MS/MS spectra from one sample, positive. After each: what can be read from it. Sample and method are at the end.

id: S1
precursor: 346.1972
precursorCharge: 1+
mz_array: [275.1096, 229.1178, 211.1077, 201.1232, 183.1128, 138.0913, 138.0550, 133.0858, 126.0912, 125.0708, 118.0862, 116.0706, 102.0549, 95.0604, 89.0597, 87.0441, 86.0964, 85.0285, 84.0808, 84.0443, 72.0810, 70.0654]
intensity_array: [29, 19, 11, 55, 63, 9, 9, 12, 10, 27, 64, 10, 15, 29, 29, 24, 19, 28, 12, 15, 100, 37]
Likely formula C15H27N3O6 ([M+H]+, ion C15H28N3O6+). This scan alone may not settle the call. (p = 0.85). Retention time: 61 s.
Structure candidates for C15H27N3O6 [M+H]+, most likely first: Glu-Val-Val, CC(C)C(NC(=O)C(NC(=O)C(N)CCC(=O)O)C(C)C)C(=O)O, p=0.39; Leu-Asp-Val, CC(C)CC(N)C(=O)NC(CC(=O)O)C(=O)NC(C(=O)O)C(C)C, p=0.04; Asp-Leu-Val, CC(C)CC(NC(=O)C(N)CC(=O)O)C(=O)NC(C(=O)O)C(C)C, p=0.04; other, p=0.53
Assigned peaks: 229.1178 = C10H17N2O4+; 211.1077 = C10H15N2O3+; 201.1232 = C9H17N2O3+; 183.1128 = C9H15N2O2+; 138.0913 = C8H12NO+; 138.0550 = C7H8NO2+; 126.0912 = C7H12NO+; 125.0708 = C6H9N2O+; 118.0862 = C5H12NO2+; 116.0706 = C5H10NO2+; 102.0549 = C4H8NO2+; 95.0604 = C5H7N2+; 89.0597 = C4H9O2+; 87.0441 = C4H7O2+; 86.0964 = C5H12N+; 85.0285 = C4H5O2+; 84.0808 = C5H10N+; 84.0443 = C4H6NO+; 72.0810 = C4H10N+; 70.0654 = C4H8N+

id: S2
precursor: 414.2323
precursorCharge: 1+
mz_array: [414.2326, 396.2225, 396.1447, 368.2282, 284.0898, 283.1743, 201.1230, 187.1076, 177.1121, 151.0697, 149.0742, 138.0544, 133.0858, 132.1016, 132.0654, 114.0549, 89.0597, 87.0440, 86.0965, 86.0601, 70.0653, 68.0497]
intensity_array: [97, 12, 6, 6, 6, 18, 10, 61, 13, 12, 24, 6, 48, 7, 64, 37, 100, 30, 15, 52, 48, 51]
Ion formula probably C17H36NO10+. (p = 0.56). Retention time: 63 s.
Assigned peaks: 414.2326 = C17H36NO10+ precursor; 396.2225 = C17H34NO9+ loss of H2O; 368.2282 = C16H34NO8+ loss of CH2O2; 283.1743 = C12H27O7+; 177.1121 = C8H17O4+; 138.0544 = C7H8NO2+; 132.1016 = C6H14NO2+; 132.0654 = C5H10NO3+; 114.0549 = C5H8NO2+; 89.0597 = C4H9O2+; 87.0440 = C4H7O2+; 86.0965 = C5H12N+; 86.0601 = C4H8NO+; 70.0653 = C4H8N+; 68.0497 = C4H6N+

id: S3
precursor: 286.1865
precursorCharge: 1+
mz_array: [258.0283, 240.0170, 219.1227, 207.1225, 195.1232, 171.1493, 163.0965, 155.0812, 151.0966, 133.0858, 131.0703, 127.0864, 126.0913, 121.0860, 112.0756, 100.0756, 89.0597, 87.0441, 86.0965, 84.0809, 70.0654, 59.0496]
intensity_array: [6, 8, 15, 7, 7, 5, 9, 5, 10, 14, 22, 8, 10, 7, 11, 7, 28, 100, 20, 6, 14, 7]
Likely formula C11H24O7 ([M+NH4]+, ion C11H28NO7+). (p = 0.88). Retention time: 58 s.
Structure candidates for C11H24O7 [M+NH4]+, most likely first: COC(O)COCCOCCOCCOCCO, p=0.11; other, p=0.89
Assigned peaks: 219.1227 = C10H19O5+ loss of CH9NO2; 207.1225 = C9H19O5+ loss of C2H9NO2; 195.1232 = C8H19O5+ loss of C3H9NO2; 151.0966 = C6H15O4+; 131.0703 = C6H11O3+; 121.0860 = C5H13O3+; 89.0597 = C4H9O2+; 87.0441 = C4H7O2+; 59.0496 = C3H7O+

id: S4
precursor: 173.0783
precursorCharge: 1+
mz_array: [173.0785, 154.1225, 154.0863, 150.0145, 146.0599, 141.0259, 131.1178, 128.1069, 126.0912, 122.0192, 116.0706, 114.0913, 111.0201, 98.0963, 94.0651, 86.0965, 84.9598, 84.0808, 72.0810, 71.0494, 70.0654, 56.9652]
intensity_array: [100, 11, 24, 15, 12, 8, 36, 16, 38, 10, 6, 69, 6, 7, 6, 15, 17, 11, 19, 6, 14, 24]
Small ions: 116.0706 C5H10NO2+, 94.0651 C6H8N+, 70.0654 C4H8N+. Commonly read as 70.0654 (proline immonium), though other structures fit. Retention time: 59 s.

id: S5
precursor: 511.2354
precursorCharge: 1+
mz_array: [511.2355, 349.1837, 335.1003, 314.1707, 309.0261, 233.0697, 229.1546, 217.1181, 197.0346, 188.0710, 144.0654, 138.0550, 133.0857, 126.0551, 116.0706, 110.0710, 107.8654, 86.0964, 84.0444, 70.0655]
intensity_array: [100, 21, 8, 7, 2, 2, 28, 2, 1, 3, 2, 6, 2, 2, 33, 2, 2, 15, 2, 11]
Losses from the precursor: C6H10O5 to 349.1837. Small ions: 144.0654 C6H10NO3+, 138.0550 C7H8NO2+, 126.0551 C6H8NO2+, 116.0706 C5H10NO2+, 86.0964 C5H12N+, 84.0444 C4H6NO+, 70.0655 C4H8N+. Commonly read as 86.0964 (leucine or isoleucine immonium), 70.0655 (proline immonium), though other structures fit. Retention time: 59 s.

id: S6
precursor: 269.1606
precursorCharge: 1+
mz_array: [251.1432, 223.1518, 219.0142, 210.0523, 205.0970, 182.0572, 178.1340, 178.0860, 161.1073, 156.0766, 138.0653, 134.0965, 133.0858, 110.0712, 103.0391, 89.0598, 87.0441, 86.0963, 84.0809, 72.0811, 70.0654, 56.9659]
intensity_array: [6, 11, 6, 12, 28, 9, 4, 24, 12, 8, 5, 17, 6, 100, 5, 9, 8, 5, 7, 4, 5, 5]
[M+H]+ of C12H20N4O3; probably Histidinyl-Isoleucine, CCC(C)C(NC(=O)C(N)Cc1c[nH]cn1)C(=O)O or a near isomer. Likely class: Carboxylic acids and derivatives. (p = 0.74). Retention time: 58 s.
Structure candidates for C12H20N4O3 [M+H]+, most likely first: Histidinyl-Isoleucine, CCC(C)C(NC(=O)C(N)Cc1c[nH]cn1)C(=O)O, p=0.22; Histidinyl-Leucine, CC(C)CC(NC(=O)C(N)Cc1c[nH]cn1)C(=O)O, p=0.11; other, p=0.67
Assigned peaks: 205.0970 = C11H13N2O2+ loss of CH8N2O; 178.1340 = C10H16N3+ loss of C2H5NO3; 178.0860 = C10H12NO2+ loss of C2H9N3O; 161.1073 = C10H13N2+; 156.0766 = C6H10N3O2+; 138.0653 = C6H8N3O+; 134.0965 = C9H12N+; 110.0712 = C5H8N3+; 103.0391 = C4H7O3+; 87.0441 = C4H7O2+; 86.0963 = C5H12N+; 84.0809 = C5H10N+; 72.0811 = C4H10N+; 70.0654 = C4H8N+

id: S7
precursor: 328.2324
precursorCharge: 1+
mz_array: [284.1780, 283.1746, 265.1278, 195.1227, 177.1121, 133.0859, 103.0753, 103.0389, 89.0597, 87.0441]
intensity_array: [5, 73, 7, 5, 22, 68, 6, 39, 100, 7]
Likely formula C14H30O7 ([M+NH4]+, ion C14H34NO7+). Likely class: Organooxygen compounds. (p = 0.89). Retention time: 60 s.
Structure candidates for C14H30O7 [M+NH4]+, most likely first: CCOCCOCCOCCOCCOCCOCCO, p=0.38; CCC(O)COCCOCCOCCOCCOCCO, p=0.04; other, p=0.58
Assigned peaks: 283.1746 = C12H27O7+ loss of C2H7N; 195.1227 = C8H19O5+; 177.1121 = C8H17O4+; 103.0753 = C5H11O2+; 103.0389 = C4H7O3+; 89.0597 = C4H9O2+; 87.0441 = C4H7O2+

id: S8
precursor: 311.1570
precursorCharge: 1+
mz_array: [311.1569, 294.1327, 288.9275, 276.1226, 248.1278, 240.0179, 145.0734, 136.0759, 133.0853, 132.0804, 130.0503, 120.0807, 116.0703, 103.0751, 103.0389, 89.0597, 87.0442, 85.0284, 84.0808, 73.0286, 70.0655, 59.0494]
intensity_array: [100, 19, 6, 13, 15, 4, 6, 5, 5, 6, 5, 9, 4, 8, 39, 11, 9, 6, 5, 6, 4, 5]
Likely formula C13H24N2O5 ([M+Na]+, ion C13H24N2NaO5+). Likely class: Carboxylic acids and derivatives. Another ion of the same compound would help confirm this. (p = 0.83). Retention time: 59 s.
Assigned peaks: 311.1569 = C13H24N2NaO5+ precursor; 145.0734 = C7H10N2Na+; 136.0759 = C8H10NO+; 132.0804 = C9H10N+; 130.0503 = C5H8NO3+; 120.0807 = C8H10N+; 116.0703 = C5H10NO2+; 103.0751 = C5H11O2+; 103.0389 = C4H7O3+; 89.0597 = C4H9O2+; 87.0442 = C4H7O2+; 85.0284 = C4H5O2+; 84.0808 = C5H10N+; 73.0286 = C3H5O2+; 70.0655 = C4H8N+; 59.0494 = C3H7O+

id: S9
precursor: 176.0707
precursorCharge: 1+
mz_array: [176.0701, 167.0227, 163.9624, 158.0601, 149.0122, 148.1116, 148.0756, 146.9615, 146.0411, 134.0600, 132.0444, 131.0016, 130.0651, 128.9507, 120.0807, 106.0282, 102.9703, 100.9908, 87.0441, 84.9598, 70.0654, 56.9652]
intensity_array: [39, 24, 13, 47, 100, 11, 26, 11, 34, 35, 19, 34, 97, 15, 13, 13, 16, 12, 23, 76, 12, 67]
Likely formula C10H9NO2 ([M+H]+, ion C10H10NO2+). Retention time: 57 s.

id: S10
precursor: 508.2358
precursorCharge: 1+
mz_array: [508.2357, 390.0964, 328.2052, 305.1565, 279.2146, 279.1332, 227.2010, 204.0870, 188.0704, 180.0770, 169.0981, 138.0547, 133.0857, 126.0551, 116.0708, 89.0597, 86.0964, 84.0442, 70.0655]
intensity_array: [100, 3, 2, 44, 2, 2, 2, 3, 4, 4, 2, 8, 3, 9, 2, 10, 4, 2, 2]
Likely formula C20H39NO12 ([M+Na]+, ion C20H39NNaO12+). This scan alone may not settle the call. (p = 0.75). Retention time: 58 s.
Structure candidates for C20H39NO12 [M+Na]+, most likely first: CC(=O)NC1C(OCCOCCOCCOCCOCCOCCO)OC(CO)C(O)C1O (in silico), p=0.17; other, p=0.83
Assigned peaks: 508.2357 = C20H39NNaO12+ precursor; 305.1565 = C12H26NaO7+; 227.2010 = C14H27O2+; 204.0870 = C8H14NO5+; 188.0704 = C11H10NO2+; 138.0547 = C7H8NO2+; 126.0551 = C6H8NO2+; 116.0708 = C5H10NO2+; 89.0597 = C4H9O2+; 86.0964 = C5H12N+; 84.0442 = C4H6NO+; 70.0655 = C4H8N+

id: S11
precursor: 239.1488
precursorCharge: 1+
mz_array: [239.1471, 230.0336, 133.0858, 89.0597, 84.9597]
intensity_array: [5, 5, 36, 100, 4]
[M+H]+ of C10H22O6, probably pentaethylene glycol, OCCOCCOCCOCCOCCO. Likely class: Organooxygen compounds. (p = 0.83). Retention time: 61 s.
Structure candidates for C10H22O6 [M+H]+, most likely first: pentaethylene glycol, OCCOCCOCCOCCOCCO, p=0.83; other, p=0.17
Assigned peaks: 239.1471 = C10H23O6+ precursor; 89.0597 = C4H9O2+ (piece *CCOCCO)

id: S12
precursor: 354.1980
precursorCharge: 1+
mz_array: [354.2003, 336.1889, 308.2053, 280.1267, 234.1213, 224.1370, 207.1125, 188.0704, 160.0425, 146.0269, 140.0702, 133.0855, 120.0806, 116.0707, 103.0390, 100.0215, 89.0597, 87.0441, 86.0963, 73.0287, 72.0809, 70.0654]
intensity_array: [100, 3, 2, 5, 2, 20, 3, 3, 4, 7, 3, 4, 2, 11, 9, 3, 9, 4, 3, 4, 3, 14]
Ion formula probably C15H29N3NaO5+. Another ion of the same compound would help confirm this. (p = 0.53). Retention time: 57 s.
Assigned peaks: 354.2003 = C15H29N3NaO5+ precursor; 336.1889 = C15H27N3NaO4+ loss of H2O; 280.1267 = C11H19N3NaO4+ loss of C4H10O; 234.1213 = C10H17N3NaO2+; 224.1370 = C9H19N3NaO2+; 188.0704 = C11H10NO2+; 140.0702 = C7H10NO2+; 120.0806 = C8H10N+; 116.0707 = C5H10NO2+; 103.0390 = C4H7O3+; 89.0597 = C4H9O2+; 87.0441 = C4H7O2+; 86.0963 = C5H12N+; 73.0287 = C3H5O2+; 72.0809 = C4H10N+; 70.0654 = C4H8N+

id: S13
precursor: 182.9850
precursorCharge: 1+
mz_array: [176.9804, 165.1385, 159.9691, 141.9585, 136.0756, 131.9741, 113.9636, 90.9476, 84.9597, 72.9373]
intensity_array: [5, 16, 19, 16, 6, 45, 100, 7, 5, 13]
Reads as inorganic or metal-containing ion. (p = 0.80). Retention time: 58 s.

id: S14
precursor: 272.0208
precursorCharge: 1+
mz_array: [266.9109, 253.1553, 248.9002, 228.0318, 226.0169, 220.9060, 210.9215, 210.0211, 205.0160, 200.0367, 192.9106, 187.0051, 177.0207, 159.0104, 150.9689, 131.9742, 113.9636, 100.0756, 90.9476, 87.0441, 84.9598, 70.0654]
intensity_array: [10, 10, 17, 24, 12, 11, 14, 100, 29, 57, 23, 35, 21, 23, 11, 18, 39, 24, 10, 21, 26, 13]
Losses from the precursor: CO2 to 228.0318. Small ions: 87.0441 C4H7O2+, 70.0654 C4H8N+. Retention time: 60 s.

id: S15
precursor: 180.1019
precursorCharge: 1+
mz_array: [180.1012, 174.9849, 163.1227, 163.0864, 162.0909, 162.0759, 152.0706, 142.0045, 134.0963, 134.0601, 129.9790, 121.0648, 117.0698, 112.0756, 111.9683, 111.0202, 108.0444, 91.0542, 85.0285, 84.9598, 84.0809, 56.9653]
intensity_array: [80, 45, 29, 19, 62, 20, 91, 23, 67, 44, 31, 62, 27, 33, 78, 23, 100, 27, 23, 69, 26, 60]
Likely formula C10H13NO2 ([M+H]+, ion C10H14NO2+). (p = 0.76). Retention time: 60 s.
Assigned peaks: 180.1012 = C10H14NO2+ precursor; 162.0909 = C10H12NO+ loss of H2O; 152.0706 = C8H10NO2+ loss of C2H4; 134.0963 = C9H12N+ loss of CH2O2; 134.0601 = C8H8NO+ loss of C2H6O; 121.0648 = C8H9O+ loss of C2H5NO; 117.0698 = C9H9+ loss of CH5NO2; 112.0756 = C6H10NO+ loss of C4H4O; 108.0444 = C6H6NO+ loss of C4H8O; 91.0542 = C7H7+ loss of C3H7NO2; 85.0285 = C4H5O2+ loss of C6H9N; 84.0809 = C5H10N+ loss of C5H4O2

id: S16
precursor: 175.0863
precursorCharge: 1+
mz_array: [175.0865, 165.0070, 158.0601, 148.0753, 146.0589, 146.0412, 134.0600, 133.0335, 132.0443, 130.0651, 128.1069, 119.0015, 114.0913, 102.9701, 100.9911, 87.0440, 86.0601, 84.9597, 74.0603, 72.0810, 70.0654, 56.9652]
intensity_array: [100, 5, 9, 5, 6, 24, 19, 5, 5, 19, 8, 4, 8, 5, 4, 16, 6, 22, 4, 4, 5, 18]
Ion formula probably C10H11N2O+. Retention time: 58 s.

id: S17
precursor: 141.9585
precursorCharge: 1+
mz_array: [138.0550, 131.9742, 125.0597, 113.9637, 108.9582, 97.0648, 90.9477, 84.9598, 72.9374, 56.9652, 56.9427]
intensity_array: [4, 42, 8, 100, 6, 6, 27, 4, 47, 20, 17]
Reads as inorganic or metal-containing ion. (p = 0.80). Retention time: 62 s.

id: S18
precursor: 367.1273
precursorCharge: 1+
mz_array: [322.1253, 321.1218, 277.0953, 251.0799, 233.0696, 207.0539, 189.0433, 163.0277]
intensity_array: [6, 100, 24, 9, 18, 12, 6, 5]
Losses from the precursor: CH2O2 to 321.1218. Candidate ion formulas, none certain: C12H23N4O7S+ 0.45. Retention time: 62 s.

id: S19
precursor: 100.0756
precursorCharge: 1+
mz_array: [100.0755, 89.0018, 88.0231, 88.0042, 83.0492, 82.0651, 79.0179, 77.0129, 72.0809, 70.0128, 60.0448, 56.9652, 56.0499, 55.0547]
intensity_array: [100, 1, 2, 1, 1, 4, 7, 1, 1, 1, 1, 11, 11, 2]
Ion formula C5H10NO+; adduct and structure open. Possibly formed in the source. Retention time: 59 s.

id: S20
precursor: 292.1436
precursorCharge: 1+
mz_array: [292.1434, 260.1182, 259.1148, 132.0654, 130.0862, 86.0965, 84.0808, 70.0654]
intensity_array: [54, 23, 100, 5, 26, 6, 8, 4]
Small ions: 130.0862 C6H12NO2+, 86.0965 C5H12N+, 84.0808 C5H10N+. Retention time: 57 s.

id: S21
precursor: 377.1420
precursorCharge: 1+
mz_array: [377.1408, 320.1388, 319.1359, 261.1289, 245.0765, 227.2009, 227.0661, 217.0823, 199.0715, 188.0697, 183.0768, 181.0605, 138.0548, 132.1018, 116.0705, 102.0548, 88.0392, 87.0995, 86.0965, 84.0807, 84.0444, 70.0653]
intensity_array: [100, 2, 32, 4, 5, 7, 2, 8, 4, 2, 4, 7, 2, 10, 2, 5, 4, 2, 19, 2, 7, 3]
Small ions: 132.1018 C6H14NO2+, 116.0705 C5H10NO2+, 102.0548 C4H8NO2+, 88.0392 C3H6NO2+, 86.0965 C5H12N+, 84.0807 C5H10N+, 84.0444 C4H6NO+, 70.0653 C4H8N+. Commonly read as 86.0965 (leucine or isoleucine immonium), 84.0444 (glutamate or glutamine fragment), though other structures fit. Retention time: 57 s.

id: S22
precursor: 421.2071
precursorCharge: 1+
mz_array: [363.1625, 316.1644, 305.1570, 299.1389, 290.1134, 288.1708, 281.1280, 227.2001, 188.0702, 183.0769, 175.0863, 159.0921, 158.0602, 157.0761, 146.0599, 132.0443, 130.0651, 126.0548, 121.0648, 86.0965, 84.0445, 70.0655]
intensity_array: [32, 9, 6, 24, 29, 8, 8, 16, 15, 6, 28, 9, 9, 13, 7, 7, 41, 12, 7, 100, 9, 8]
Small ions: 159.0921 C10H11N2+, 157.0761 C10H9N2+, 130.0651 C9H8N+, 126.0548 C6H8NO2+, 121.0648 C8H9O+, 86.0965 C5H12N+, 84.0445 C4H6NO+, 70.0655 C4H8N+. Commonly read as 130.0651 (indole methylene), 86.0965 (leucine or isoleucine immonium), though other structures fit. Retention time: 62 s.

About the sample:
Source: Homo sapiens
MS platform: Q Exactive
Study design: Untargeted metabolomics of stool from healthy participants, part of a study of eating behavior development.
Extract: ethanol-water (9:1)
Method: C18 RP-UHPLC, Q Exactive, positive mode
Clinical group: healthy
Material: stool
Title: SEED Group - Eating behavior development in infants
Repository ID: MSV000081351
